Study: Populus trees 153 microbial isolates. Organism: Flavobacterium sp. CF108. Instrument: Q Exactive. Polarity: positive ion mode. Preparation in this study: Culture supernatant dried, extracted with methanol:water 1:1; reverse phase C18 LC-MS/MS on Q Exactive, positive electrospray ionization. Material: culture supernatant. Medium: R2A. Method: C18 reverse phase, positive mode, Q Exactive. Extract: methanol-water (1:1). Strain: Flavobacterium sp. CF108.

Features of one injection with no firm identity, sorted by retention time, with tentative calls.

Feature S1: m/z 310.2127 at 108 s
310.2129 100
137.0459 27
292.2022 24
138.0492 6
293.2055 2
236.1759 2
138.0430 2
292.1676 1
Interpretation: Composition C16H28N3O3+; not identified further.

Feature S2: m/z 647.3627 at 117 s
201.1236 100 C9H17N2O3+
267.1343 92 C13H19N2O4+
168.1022 73 C9H14NO2+
285.1449 62 C13H21N2O5+
319.2345 42 C14H31N4O4+
603.3729 35 C27H51N6O9+ (CO2 lost)
241.1551 34 C12H21N2O3+
223.1443 29 C12H19N2O2+
100.0394 28 C4H6NO2+
301.1395 27 C13H21N2O6+
Interpretation: Tentative composition C28H51N6O11+. (p = 0.50)

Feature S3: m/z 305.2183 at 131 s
201.1236 100 C9H17N2O3+
305.2187 37 C13H29N4O4+ (precursor)
265.1162 28
105.1024 20 C4H13N2O+
187.1079 18 C8H15N2O3+
154.0865 8 C8H12NO2+
100.0394 6 C4H6NO2+
202.1271 6
102.0915 6 C5H12NO+
165.1025 6 C9H13N2O+
Interpretation: Ion C13H29N4O4+, likely [M+H]+ of C13H28N4O4; structure open. (p = 0.82).
Candidates for C13H28N4O4 [M+H]+, with the chance of each: NCCCCN(O)C(=O)CCC(=O)NCCCCCNO (in silico), p=0.13 | NCCCCCN(O)C(=O)CCC(=O)NCCCCNO (in silico), p=0.07 | other, p=0.80

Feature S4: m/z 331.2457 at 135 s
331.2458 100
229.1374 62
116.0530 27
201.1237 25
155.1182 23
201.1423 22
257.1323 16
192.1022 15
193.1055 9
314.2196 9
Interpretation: Precursor loses NH3 to 314.2196. Small ions: 155.1182 C8H15N2O+.

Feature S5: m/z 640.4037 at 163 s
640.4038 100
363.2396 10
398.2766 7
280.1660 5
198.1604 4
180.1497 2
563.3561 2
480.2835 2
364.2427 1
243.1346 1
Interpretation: Unknown.

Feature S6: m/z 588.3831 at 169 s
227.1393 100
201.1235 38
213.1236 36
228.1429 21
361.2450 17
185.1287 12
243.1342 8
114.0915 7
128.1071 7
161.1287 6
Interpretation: Small ions: 161.1287 C7H17N2O2+, 128.1071 C7H14NO+, 114.0915 C6H12NO+.

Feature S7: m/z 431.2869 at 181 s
257.1499 100 C12H21N2O4+
201.1236 85 C9H17N2O3+
243.1343 27 C11H19N2O4+
165.1025 9 C9H13N2O+
175.1443 9 C8H19N2O2+
258.1534 8
158.1178 6 C8H16NO2+
202.1271 5
102.0915 5 C5H12NO+
Interpretation: Tentative composition C20H39N4O6+. (p = 0.51)

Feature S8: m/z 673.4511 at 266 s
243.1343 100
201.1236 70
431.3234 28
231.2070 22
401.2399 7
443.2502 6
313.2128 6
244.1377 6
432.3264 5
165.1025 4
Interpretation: Not annotated.

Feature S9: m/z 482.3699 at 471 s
133.0861 100 C6H13O3+
123.0806 42 C8H11O+
103.0391 40 C4H7O3+
177.1126 38 C8H17O4+
123.0419 37
131.0705 30 C6H11O3+
115.0755 21 C6H11O2+
102.0676 19
297.1546 17 C12H25O8+
109.1012 14 C8H13+
Interpretation: Ion C24H52NO8+, likely [M+NH4]+ of C24H48O8; structure open. (p = 0.89)

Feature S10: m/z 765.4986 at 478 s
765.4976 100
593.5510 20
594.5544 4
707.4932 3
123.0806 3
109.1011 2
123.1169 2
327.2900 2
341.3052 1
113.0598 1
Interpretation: Composition C37H74NaO14+; not identified further. This ion alone may not settle the call.

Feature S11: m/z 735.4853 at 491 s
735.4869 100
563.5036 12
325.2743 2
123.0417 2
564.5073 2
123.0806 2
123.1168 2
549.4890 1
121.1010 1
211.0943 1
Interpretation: Tentative composition C36H72NaO13+. This ion alone may not settle the call.

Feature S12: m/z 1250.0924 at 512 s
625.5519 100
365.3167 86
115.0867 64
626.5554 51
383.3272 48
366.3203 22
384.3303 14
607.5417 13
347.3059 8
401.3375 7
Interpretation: Tentative composition C74H145N4O10+. This ion alone may not settle the call. Much of the strong signal is not assigned to this ion.
